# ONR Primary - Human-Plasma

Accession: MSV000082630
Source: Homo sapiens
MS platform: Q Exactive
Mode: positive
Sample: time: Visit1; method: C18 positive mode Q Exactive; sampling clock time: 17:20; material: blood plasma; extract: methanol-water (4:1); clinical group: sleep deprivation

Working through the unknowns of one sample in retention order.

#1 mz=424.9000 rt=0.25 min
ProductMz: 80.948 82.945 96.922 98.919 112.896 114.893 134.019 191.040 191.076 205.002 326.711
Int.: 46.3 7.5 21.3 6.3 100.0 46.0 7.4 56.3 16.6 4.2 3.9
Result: Reads as inorganic or metal-containing ion.

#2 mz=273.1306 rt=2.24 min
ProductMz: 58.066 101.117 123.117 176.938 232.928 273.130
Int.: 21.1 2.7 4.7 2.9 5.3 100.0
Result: Reads as inorganic or metal-containing ion. This scan alone may not settle the call.

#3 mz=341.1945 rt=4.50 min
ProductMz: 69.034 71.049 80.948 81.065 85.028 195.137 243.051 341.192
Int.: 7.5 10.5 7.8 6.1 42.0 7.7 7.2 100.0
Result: Losses from the precursor: C6H10O4 to 195.137. Fragments with one fitting formula: 85.028 C4H5O2+, 71.049 C4H7O+, 69.034 C4H5O+. Tentative formulas, best first: C18H29O6+ (score 0.28, explains 66%).

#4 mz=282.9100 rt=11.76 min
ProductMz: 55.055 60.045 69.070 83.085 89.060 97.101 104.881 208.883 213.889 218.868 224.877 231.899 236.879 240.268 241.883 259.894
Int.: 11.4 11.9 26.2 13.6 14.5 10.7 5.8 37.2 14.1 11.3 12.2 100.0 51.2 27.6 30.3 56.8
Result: Reads as inorganic or metal-containing ion.

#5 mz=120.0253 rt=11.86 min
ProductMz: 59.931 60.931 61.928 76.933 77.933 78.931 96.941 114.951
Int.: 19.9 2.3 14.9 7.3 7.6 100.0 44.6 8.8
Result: Reads as inorganic or metal-containing ion.
